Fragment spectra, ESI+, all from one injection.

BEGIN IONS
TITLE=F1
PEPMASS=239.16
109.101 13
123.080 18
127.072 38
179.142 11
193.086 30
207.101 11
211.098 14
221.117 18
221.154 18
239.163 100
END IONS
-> Formula: undetermined. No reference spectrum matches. Elutes at 7.1 min.

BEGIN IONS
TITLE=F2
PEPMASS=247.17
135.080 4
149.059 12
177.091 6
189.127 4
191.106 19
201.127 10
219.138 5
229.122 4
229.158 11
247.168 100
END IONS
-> Small ions: 135.080 C9H11O+. Formula: undetermined. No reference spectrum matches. Elutes at 7.2 min.

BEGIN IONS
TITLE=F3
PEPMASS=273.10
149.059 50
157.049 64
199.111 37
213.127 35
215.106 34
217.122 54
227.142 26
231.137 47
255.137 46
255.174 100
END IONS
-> Likely calcium adduct ion: CaC11H21O5+. Elutes at 7.3 min.

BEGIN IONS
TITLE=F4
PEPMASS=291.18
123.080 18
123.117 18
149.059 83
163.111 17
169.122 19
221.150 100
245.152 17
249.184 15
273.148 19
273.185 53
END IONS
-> Small ions: 169.122 C10H17O2+, 123.117 C9H15+. Formula: undetermined. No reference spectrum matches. Elutes at 7.3 min.

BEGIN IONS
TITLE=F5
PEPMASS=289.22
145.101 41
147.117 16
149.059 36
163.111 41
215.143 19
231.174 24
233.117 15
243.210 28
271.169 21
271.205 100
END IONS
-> Formula: undetermined. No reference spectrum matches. Elutes at 7.3 min.

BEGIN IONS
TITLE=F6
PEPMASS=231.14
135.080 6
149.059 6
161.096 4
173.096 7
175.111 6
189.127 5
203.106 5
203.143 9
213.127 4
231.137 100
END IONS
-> Formula: undetermined. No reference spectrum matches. Elutes at 7.4 min.

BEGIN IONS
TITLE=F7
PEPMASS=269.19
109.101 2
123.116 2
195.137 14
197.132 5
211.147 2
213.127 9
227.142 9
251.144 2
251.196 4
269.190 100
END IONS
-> Small ions: 123.116 C9H15+, 109.101 C8H13+. Formula: undetermined. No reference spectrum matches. Elutes at 7.4 min.

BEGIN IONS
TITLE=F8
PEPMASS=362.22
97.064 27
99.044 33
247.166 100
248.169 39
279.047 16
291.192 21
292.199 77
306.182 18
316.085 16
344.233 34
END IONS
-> Small ions: 99.044 C5H7O2+, 97.064 C6H9O+. Formula: undetermined. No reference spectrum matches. Elutes at 7.5 min.

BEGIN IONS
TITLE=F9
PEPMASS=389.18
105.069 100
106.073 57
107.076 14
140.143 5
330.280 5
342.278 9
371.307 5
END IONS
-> Small ions: 140.143 C9H18N+, 105.069 C8H9+. Formula: undetermined. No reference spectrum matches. Elutes at 7.6 min.

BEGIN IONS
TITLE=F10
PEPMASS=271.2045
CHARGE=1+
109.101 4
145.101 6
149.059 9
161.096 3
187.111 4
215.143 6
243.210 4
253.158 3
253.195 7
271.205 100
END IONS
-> Small ions: 145.101 C11H13+, 109.101 C8H13+. Formula: undetermined. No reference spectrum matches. Elutes at 7.6 min.

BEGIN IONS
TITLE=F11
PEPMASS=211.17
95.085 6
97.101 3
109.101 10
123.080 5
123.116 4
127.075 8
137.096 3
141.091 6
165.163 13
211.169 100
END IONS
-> Small ions: 165.163 C12H21+, 141.091 C8H13O2+, 137.096 C9H13O+, 127.075 C7H11O2+, 123.116 C9H15+, 123.080 C8H11O+, 109.101 C8H13+, 97.101 C7H13+, 95.085 C7H11+. Formula: undetermined. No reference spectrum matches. Elutes at 7.6 min.

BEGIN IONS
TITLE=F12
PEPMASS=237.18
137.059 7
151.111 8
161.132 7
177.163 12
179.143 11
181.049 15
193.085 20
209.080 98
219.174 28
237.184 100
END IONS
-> Formula: undetermined. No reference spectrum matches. Elutes at 7.7 min.

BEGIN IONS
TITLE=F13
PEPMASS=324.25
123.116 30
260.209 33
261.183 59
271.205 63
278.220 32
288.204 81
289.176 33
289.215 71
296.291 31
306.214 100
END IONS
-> Formula: undetermined. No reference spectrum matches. Elutes at 7.9 min.

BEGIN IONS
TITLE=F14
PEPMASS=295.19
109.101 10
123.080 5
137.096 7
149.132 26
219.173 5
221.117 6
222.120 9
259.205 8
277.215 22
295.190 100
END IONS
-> Small ions: 149.132 C11H17+, 137.096 C9H13O+, 109.101 C8H13+. Formula: undetermined. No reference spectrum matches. Elutes at 7.9 min.

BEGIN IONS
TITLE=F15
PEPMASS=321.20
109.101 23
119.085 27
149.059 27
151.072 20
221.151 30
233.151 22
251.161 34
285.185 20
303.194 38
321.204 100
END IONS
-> Small ions: 119.085 C9H11+, 109.101 C8H13+. Formula: undetermined. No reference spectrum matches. Elutes at 8.1 min.

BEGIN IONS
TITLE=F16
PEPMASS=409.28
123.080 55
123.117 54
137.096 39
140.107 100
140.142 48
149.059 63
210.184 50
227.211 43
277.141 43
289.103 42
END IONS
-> Small ions: 140.107 C8H14NO+, 137.096 C9H13O+, 123.117 C9H15+, 123.080 C8H11O+. Formula: undetermined. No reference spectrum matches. Elutes at 8.1 min.

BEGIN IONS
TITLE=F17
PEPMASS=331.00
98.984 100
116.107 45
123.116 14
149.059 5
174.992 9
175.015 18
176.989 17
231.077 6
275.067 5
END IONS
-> Small ions: 123.116 C9H15+, 116.107 C6H14NO+. Formula: undetermined. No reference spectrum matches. Elutes at 8.2 min.

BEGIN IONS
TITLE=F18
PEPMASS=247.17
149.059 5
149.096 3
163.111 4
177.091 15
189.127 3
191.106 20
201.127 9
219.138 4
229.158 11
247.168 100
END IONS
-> Small ions: 163.111 C11H15O+, 149.096 C10H13O+. Formula: undetermined. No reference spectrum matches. Elutes at 8.3 min.

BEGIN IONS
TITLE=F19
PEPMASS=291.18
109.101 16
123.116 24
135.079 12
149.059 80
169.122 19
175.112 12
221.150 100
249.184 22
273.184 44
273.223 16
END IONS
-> Small ions: 169.122 C10H17O2+, 123.116 C9H15+, 109.101 C8H13+. Formula: undetermined. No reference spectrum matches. Elutes at 8.4 min.

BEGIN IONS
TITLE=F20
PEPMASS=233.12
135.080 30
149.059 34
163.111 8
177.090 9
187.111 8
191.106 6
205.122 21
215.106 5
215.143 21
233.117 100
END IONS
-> Formula: undetermined. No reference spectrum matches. Elutes at 8.5 min.

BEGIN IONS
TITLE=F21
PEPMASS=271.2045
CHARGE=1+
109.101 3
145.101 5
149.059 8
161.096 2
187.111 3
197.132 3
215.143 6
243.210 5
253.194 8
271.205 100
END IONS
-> Small ions: 145.101 C11H13+, 109.101 C8H13+. Formula: undetermined. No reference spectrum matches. Elutes at 8.6 min.

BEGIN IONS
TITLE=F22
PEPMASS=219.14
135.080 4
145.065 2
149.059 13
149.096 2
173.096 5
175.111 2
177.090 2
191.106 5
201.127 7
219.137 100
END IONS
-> Formula: undetermined. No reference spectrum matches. Elutes at 8.7 min.

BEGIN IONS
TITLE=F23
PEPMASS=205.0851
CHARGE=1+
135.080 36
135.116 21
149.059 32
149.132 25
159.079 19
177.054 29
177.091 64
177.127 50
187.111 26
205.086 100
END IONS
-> Small ions: 135.080 C9H11O+. Formula: undetermined. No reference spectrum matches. Elutes at 8.8 min.

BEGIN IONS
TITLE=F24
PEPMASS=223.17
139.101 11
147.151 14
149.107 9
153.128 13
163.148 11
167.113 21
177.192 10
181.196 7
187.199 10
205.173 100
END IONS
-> Small ions: 163.148 C12H19+. Formula: undetermined. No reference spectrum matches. Elutes at 8.9 min.

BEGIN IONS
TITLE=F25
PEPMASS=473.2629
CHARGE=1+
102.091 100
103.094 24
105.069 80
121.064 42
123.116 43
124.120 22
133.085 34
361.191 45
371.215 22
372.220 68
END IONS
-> Small ions: 133.085 C6H13O3+, 123.116 C9H15+, 121.064 C8H9O+, 105.069 C8H9+. Possible markers: 133.085 (polyethylene glycol unit). Formula: undetermined. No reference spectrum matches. Elutes at 9.0 min.

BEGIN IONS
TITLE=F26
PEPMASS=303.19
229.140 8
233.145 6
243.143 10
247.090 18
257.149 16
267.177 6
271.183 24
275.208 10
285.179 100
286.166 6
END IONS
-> Formula: undetermined. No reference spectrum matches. Elutes at 9.0 min.

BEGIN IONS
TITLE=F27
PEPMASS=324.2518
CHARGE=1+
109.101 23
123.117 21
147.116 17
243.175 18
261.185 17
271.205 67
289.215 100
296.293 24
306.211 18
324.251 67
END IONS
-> Small ions: 123.117 C9H15+, 109.101 C8H13+. Formula: undetermined. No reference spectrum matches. Elutes at 9.0 min.

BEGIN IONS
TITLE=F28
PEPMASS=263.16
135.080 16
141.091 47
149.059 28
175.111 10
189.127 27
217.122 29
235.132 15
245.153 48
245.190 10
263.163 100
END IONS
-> Small ions: 141.091 C8H13O2+. Formula: undetermined. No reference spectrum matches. Elutes at 9.1 min.

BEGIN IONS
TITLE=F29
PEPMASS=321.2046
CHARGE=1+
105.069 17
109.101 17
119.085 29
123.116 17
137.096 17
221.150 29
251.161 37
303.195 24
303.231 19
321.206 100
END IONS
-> Small ions: 137.096 C9H13O+, 123.116 C9H15+, 119.085 C9H11+, 109.101 C8H13+, 105.069 C8H9+. Formula: undetermined. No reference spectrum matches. Elutes at 9.2 min.

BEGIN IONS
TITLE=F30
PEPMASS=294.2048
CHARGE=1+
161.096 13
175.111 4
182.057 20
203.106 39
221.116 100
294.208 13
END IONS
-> Formula: undetermined. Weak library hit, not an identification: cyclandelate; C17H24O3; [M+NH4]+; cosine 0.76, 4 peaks. Elutes at 9.2 min.

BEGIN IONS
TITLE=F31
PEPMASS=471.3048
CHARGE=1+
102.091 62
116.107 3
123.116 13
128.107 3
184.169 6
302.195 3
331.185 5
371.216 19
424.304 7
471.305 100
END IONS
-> Small ions: 123.116 C9H15+. Formula: undetermined. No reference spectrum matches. Elutes at 9.2 min.

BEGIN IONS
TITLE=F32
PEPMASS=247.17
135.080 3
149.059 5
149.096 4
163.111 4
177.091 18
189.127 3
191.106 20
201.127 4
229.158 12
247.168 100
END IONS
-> Small ions: 163.111 C11H15O+, 149.096 C10H13O+, 135.080 C9H11O+. Formula: undetermined. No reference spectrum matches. Elutes at 9.3 min.

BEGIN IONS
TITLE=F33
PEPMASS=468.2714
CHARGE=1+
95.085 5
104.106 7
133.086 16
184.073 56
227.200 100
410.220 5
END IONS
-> Small ions: 133.086 C6H13O3+, 104.106 C5H14NO+, 95.085 C7H11+. Possible markers: 133.086 (polyethylene glycol unit). Formula: undetermined. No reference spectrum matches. Elutes at 9.4 min.

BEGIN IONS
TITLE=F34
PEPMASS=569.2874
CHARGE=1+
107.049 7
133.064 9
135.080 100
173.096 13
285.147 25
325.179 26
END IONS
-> Small ions: 135.080 C9H11O+, 107.049 C7H7O+. Formula: undetermined. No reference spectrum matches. Elutes at 9.5 min.

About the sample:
Organism or sample type: Homo sapiens
MS platform: LTQ Orbitrap Velos
Treatment: mock infection
Extract: MPLEx chloroform phase (lipids)
Material: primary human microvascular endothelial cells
Time: 36 h
Method: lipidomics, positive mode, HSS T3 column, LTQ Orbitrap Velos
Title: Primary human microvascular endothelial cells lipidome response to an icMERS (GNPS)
Tags: omics, lipidomics, MERS-CoV
MassIVE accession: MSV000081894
